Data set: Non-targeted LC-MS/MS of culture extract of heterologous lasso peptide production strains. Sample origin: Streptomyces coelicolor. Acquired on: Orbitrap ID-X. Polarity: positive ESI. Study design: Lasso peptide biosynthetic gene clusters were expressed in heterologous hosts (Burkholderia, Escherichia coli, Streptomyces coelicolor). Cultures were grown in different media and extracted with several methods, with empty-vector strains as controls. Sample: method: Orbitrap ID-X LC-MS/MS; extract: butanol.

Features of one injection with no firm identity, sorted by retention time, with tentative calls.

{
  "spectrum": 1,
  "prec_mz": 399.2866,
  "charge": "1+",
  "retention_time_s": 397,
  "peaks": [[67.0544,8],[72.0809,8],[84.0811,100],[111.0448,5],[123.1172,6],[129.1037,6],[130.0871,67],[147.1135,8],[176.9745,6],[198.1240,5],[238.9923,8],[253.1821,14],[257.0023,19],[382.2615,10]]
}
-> By mass alone: 123.1172 C9H15+, 84.0811 C5H10N+, 72.0809 C4H10N+, 67.0544 C5H7+. Commonly read as 84.0811 (lysine or pipecolate immonium), though other structures fit.

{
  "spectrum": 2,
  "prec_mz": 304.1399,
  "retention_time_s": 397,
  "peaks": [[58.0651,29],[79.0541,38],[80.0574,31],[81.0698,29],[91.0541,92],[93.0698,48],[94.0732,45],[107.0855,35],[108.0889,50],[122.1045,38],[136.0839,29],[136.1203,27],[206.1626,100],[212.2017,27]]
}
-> Losses from the precursor: H3PO4 to 206.1626. By mass alone: 107.0855 C8H11+, 93.0698 C7H9+, 91.0541 C7H7+, 81.0698 C6H9+, 79.0541 C6H7+, 58.0651 C3H8N+. Commonly read as 91.0541 (benzyl or tropylium), though other structures fit.

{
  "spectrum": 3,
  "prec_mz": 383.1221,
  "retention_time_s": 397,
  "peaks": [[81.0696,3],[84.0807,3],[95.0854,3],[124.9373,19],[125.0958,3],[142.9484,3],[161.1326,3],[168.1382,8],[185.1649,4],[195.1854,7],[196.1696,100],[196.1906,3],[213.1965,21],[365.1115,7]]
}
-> Ion formula C18H20N2NaO6+; adduct and structure open. This ion alone may not settle the call. Some main peaks are unassigned, so the spectrum may be mixed.

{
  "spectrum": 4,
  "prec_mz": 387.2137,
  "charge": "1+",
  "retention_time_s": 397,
  "peaks": [[84.0445,100,"C4H6NO+"],[129.0660,4],[130.0500,92,"C5H8NO3+"],[149.1327,4,"C11H17+"],[177.1277,11,"C12H17O+"],[205.1226,9,"C13H17O2+ loss of C5H14N2O5"],[222.1492,6,"C13H20NO2+ loss of C5H11NO5"],[240.1598,15,"C13H22NO3+ loss of C5H9NO4"],[260.1649,9,"C16H22NO2+ loss of C2H9NO5"],[278.1755,25,"C16H24NO3+ loss of C2H7NO4"],[288.1600,4,"C17H22NO3+ loss of CH9NO4"],[306.1705,17,"C17H24NO4+ loss of CH7NO3"],[324.1810,9,"C17H26NO5+ loss of CH5NO2"],[352.1752,4,"C18H26NO6+ loss of H2O + NH3"]]
}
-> Ion C18H31N2O7+, likely [M+H]+ of C18H30N2O7; structure open. Likely class: Carboxylic acids and derivatives. (p = 0.87)

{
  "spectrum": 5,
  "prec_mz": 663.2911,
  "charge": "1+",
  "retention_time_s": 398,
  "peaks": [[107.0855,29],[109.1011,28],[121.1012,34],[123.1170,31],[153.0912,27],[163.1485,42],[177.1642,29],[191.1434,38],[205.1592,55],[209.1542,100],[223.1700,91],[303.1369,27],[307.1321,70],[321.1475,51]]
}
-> By mass alone: 163.1485 C12H19+, 153.0912 C9H13O2+, 123.1170 C9H15+, 121.1012 C9H13+, 109.1011 C8H13+, 107.0855 C8H11+.

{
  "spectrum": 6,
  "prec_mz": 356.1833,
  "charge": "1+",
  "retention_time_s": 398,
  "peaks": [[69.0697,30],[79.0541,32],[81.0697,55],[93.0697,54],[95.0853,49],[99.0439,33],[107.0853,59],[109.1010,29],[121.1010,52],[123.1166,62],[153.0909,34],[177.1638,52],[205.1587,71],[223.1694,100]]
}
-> By mass alone: 123.1166 C9H15+, 121.1010 C9H13+, 109.1010 C8H13+, 107.0853 C8H11+, 99.0439 C5H7O2+, 95.0853 C7H11+, 93.0697 C7H9+, 81.0697 C6H9+, 79.0541 C6H7+, 69.0697 C5H9+. Formula candidates: C14H31NO7P+, score 0.33.

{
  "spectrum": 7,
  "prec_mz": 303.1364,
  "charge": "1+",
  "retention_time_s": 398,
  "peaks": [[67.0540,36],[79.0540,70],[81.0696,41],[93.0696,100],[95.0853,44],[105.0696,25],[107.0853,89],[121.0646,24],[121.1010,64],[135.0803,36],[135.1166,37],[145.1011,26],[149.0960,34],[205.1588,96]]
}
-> Losses from the precursor: H3PO4 to 205.1588. By mass alone: 149.0960 C10H13O+, 145.1011 C11H13+, 135.1166 C10H15+, 135.0803 C9H11O+, 121.1010 C9H13+, 121.0646 C8H9O+, 107.0853 C8H11+, 105.0696 C8H9+, 95.0853 C7H11+, 93.0696 C7H9+, 81.0696 C6H9+, 79.0540 C6H7+, 67.0540 C5H7+. Formula candidates: C14H24O5P+, score 0.14.

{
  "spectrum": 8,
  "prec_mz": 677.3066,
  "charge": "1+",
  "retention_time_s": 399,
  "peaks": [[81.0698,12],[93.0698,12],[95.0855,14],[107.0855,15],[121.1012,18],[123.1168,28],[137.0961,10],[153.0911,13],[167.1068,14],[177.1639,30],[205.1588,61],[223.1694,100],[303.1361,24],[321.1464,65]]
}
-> By mass alone: 137.0961 C9H13O+, 123.1168 C9H15+, 121.1012 C9H13+, 107.0855 C8H11+, 95.0855 C7H11+, 93.0698 C7H9+, 81.0698 C6H9+.

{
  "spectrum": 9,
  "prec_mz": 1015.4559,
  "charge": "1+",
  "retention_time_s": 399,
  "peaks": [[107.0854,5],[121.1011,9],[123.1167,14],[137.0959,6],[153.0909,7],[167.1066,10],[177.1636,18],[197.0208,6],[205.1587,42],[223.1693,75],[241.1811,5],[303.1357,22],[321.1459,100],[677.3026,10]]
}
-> By mass alone: 137.0959 C9H13O+, 123.1167 C9H15+, 121.1011 C9H13+, 107.0854 C8H11+.

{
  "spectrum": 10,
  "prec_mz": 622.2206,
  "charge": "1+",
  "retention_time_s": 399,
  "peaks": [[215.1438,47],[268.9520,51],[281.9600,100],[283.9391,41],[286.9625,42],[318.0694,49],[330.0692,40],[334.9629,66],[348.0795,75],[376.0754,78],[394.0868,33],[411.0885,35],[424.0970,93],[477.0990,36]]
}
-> Unknown.

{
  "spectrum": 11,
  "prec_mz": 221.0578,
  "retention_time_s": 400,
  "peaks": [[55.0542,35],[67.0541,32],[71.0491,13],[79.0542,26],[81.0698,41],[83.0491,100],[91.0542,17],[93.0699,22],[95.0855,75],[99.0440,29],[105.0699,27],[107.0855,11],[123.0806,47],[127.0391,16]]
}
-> Losses from the precursor: H3PO4 to 123.0806. Formula candidates: C8H14O5P+, score 0.54. The first would be C8H13O5P as [M+H]+. If C8H14O5P+: fragments: 123.0806 C8H11O+, 107.0855 C8H11+, 105.0699 C8H9+, 99.0440 C5H7O2+, 95.0855 C7H11+, 93.0699 C7H9+, 91.0542 C7H7+, 83.0491 C5H7O+, 81.0698 C6H9+, 79.0542 C6H7+, 71.0491 C4H7O+, 67.0541 C5H7+, 55.0542 C4H7+.

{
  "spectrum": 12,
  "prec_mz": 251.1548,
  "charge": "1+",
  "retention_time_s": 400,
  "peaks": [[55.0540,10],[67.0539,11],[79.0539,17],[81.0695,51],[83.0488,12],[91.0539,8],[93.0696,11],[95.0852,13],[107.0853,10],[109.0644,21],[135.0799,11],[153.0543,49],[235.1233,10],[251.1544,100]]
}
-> By mass alone: 107.0853 C8H11+, 95.0852 C7H11+, 93.0696 C7H9+, 91.0539 C7H7+, 81.0695 C6H9+, 79.0539 C6H7+, 67.0539 C5H7+, 55.0540 C4H7+. Commonly read as 91.0539 (benzyl or tropylium), though other structures fit.

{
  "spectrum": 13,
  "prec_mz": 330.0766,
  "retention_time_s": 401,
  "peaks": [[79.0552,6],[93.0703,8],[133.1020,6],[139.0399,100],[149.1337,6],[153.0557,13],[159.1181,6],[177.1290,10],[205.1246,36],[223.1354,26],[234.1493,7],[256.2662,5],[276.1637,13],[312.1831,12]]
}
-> By mass alone: 93.0703 C7H9+.

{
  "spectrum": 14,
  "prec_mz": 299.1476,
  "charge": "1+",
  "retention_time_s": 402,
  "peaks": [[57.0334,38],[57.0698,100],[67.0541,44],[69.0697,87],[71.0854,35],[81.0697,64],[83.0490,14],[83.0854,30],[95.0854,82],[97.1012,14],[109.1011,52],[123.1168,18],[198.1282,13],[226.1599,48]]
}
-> By mass alone: 123.1168 C9H15+, 109.1011 C8H13+, 97.1012 C7H13+, 95.0854 C7H11+, 83.0854 C6H11+, 83.0490 C5H7O+, 81.0697 C6H9+, 71.0854 C5H11+, 69.0697 C5H9+, 67.0541 C5H7+, 57.0698 C4H9+, 57.0334 C3H5O+.

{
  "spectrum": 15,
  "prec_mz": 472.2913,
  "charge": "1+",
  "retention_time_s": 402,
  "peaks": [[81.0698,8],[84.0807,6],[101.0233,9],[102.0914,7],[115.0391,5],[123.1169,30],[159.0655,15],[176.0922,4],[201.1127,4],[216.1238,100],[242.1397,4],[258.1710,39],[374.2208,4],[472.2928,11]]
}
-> Formula candidates: C24H42NO8+, score 0.79. If C24H42NO8+: fragments: 258.1710 C13H24NO4+, 216.1238 C10H18NO4+, 201.1127 C10H17O4+, 159.0655 C7H11O4+, 123.1169 C9H15+, 115.0391 C5H7O3+, 101.0233 C4H5O3+, 81.0698 C6H9+.

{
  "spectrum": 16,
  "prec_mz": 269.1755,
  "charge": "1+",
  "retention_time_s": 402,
  "peaks": [[57.0697,9,"C4H9+"],[67.0541,9,"C5H7+"],[71.0854,100,"C5H11+ loss of C10H14O4"],[79.0542,19,"C6H7+ loss of C9H18O4"],[81.0698,19,"C6H9+ loss of C9H16O4"],[91.0542,10,"C7H7+ loss of C8H18O4"],[93.0698,18,"C7H9+ loss of C8H16O4"],[95.0856,8,"C7H11+ loss of C8H14O4"],[99.0804,13,"C6H11O+ loss of C9H14O3"],[107.0855,14,"C8H11+ loss of C7H14O4"],[109.0643,6,"C7H9O+ loss of C8H16O3"],[153.0545,10,"C8H9O3+ loss of C7H16O"],[153.0906,6,"C9H13O2+ loss of C6H12O2"],[171.1017,11,"C9H15O3+ loss of C6H10O"]]
}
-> Ion formula probably C15H25O4+. (p = 0.86).
Structure candidates for C15H24O4 [M+H]+, most likely first: CCC(C)(C)C(=O)OC1(C)CCC2CC1(C)OC2=O 0.14 | CCC(C)(C)C(=O)OCC1CC2CC(=O)OC(C1)C2 0.05 | not listed 0.81

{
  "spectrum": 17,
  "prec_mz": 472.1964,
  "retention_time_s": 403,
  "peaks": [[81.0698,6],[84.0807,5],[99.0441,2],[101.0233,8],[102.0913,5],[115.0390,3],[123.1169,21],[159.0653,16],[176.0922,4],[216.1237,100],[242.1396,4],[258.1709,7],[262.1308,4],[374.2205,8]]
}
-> Formula candidates: C25H30NO8+, score 0.73. If C25H30NO8+: peaks explained: 258.1709 C13H24NO4+, 242.1396 C12H20NO4+, 216.1237 C10H18NO4+, 159.0653 C7H11O4+, 123.1169 C9H15+, 102.0913 C5H12NO+, 101.0233 C4H5O3+, 84.0807 C5H10N+, 81.0698 C6H9+.

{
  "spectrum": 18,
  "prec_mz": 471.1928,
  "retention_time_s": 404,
  "peaks": [[88.0215,9,"C3H6NS+"],[95.0854,27,"C7H11+"],[99.0552,6,"C4H7N2O+"],[132.0476,5,"C5H10NOS+"],[142.0862,8,"C7H12NO2+"],[159.0586,26,"C6H11N2OS+"],[175.0531,5,"C6H11N2O2S+"],[183.0418,9,"C5H12O5P+"],[184.0968,18,"C9H14NO3+"],[243.1163,11,"C11H19N2O2S+"],[261.1267,80,"C11H21N2O3S+"],[299.2584,17],[359.1035,12,"C11H24N2O7PS+ loss of C7H12O"],[373.2158,100,"C18H33N2O4S+ loss of H3PO4"]]
}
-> Ion formula probably C18H36N2O8PS+. (p = 0.58).
Structure candidates for C18H35N2O8PS [M+H]+, most likely first: CCCCCCC(=O)SCCNC(=O)CCNC(=O)C(O)C(C)(C)COP(=O)(O)O 0.29 | not listed 0.71

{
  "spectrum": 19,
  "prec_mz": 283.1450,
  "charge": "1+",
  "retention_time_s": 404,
  "peaks": [[57.0699,100,"C4H9+"],[67.0542,14,"C5H7+"],[69.0698,86,"C5H9+"],[71.0491,13,"C4H7O+"],[79.0541,15,"C6H7+"],[81.0699,16,"C6H9+"],[93.0699,18,"C7H9+ loss of C10H10N2O2"],[95.0855,22,"C7H11+ loss of C10H8N2O2"],[107.0857,11,"C8H11+ loss of C9H8N2O2"],[142.0653,12,"C10H8N+ loss of C7H11NO2"],[181.0862,16],[197.0715,67,"C12H9N2O+ loss of C5H10O"],[265.1348,51],[283.1446,14,"C17H19N2O2+ precursor"]]
}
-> Ion C17H19N2O2+, likely [M+H]+ of C17H18N2O2; structure open. (p = 0.81)

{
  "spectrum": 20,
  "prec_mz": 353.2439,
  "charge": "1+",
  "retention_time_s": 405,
  "peaks": [[81.0698,24,"C6H9+"],[84.0807,20,"C5H10N+"],[95.0603,46,"C5H7N2+"],[95.0853,28,"C7H11+"],[97.0761,39,"C5H9N2+"],[113.0710,100,"C5H9N2O+"],[210.9719,20],[211.1078,27,"C10H15N2O3+ loss of C9H18O"],[238.9677,32],[251.1186,22],[253.1340,31],[265.1339,36],[335.2345,24],[353.2423,38,"C19H33N2O4+ precursor"]]
}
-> Ion formula probably C19H33N2O4+. (p = 0.83)

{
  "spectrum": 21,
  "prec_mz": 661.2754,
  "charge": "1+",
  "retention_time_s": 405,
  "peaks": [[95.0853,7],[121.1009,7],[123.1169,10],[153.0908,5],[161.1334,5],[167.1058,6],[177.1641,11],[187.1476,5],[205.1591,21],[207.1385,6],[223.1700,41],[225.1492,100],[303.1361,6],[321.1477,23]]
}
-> By mass alone: 123.1169 C9H15+, 121.1009 C9H13+, 95.0853 C7H11+.

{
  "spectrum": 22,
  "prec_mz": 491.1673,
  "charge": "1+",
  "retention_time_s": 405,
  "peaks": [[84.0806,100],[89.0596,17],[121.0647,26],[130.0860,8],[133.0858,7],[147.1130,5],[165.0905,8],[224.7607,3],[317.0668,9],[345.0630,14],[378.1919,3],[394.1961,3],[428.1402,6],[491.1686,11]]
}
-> By mass alone: 133.0858 C6H13O3+, 130.0860 C6H12NO2+, 121.0647 C8H9O+, 89.0596 C4H9O2+, 84.0806 C5H10N+. Commonly read as 89.0596 (polyethylene glycol unit), 84.0806 (lysine or pipecolate immonium), though other structures fit. Formula candidates: C24H31N2O5S2+, score 0.21.

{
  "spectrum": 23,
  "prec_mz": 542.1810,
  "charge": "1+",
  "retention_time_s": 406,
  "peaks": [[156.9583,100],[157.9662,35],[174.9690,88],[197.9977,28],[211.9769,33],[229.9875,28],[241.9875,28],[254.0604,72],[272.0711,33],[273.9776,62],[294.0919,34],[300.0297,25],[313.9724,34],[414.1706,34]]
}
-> Formula candidates: C23H32N3O10S+, score 0.19.

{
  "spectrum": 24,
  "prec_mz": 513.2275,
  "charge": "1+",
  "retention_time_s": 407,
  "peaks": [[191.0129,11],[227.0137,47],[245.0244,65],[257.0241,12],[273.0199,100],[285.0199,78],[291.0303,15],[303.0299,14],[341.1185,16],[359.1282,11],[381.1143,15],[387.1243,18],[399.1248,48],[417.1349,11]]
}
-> Formula candidates: C27H38NaO6S+, score 0.15.

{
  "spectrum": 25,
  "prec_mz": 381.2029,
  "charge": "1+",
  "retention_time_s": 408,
  "peaks": [[84.0443,68,"C4H6NO+"],[85.0283,85,"C4H5O2+"],[96.0442,13,"C5H6NO+"],[130.0499,42,"C5H8NO3+"],[162.0912,11,"C10H12NO+"],[178.1593,42,"C12H20N+"],[206.0820,16,"C11H12NO3+ loss of C8H17NO3"],[220.0611,11,"C11H10NO4+ loss of C8H19NO2"],[234.0770,17,"C12H12NO4+ loss of C7H17NO2"],[252.0876,8],[252.1602,100,"C14H22NO3+ loss of C5H7NO3"],[290.1765,67],[318.1714,29],[336.1820,30]]
}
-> Ion formula probably C19H29N2O6+. Likely class: Carboxylic acids and derivatives. (p = 0.79)

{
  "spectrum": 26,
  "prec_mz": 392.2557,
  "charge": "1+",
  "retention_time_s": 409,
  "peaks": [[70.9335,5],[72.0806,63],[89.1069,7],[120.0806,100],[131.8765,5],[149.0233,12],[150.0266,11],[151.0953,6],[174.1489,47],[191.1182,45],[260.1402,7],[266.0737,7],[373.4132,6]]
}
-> By mass alone: 174.1489 C9H20NO2+, 120.0806 C8H10N+, 89.1069 C4H13N2+, 72.0806 C4H10N+. Commonly read as 120.0806 (phenylalanine immonium), though other structures fit. Formula candidates: C21H34N3O4+, score 0.25.

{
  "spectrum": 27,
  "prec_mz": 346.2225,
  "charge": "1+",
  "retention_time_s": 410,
  "peaks": [[70.0654,5],[91.0547,100,"C7H7+"],[251.1310,7],[254.2138,33]]
}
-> Ion formula probably C17H32NO6+. (p = 0.52).
Structure candidates for C17H28O6 [M+NH4]+, most likely first: OCCOCCOCCOCCOCCOCc1ccccc1 0.47 | not listed 0.53

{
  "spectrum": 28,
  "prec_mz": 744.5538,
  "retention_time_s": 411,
  "peaks": [[95.0868,13],[109.1030,6],[135.1189,6],[280.8430,5],[394.2123,5,"C21H33NO4P+"],[468.1450,4],[603.5457,100,"C36H76O4P+ loss of C5H3NO4"]]
}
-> Ion formula probably C41H79NO8P+. Likely class: Glycerophospholipids. (p = 0.72)

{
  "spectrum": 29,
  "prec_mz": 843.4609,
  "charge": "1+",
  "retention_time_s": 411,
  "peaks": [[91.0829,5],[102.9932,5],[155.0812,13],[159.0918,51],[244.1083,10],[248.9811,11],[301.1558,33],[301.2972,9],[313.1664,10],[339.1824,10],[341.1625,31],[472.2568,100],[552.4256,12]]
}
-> By mass alone: 159.0918 C10H11N2+, 155.0812 C7H11N2O2+. Commonly read as 159.0918 (tryptophan immonium), though other structures fit.
